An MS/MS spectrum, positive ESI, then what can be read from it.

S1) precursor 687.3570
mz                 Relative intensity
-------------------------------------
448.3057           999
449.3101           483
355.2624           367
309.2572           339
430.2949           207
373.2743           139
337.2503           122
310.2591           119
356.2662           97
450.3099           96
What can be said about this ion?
Ion formula probably C32H56NaO14+. This scan alone may not settle the call. Elutes at 4.5 min.

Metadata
Sample origin: Homo sapiens
MS platform: maXis
Treatment: shipping simulation
Material: urine
Project: Urine Storage Study 5.16.22
Tags: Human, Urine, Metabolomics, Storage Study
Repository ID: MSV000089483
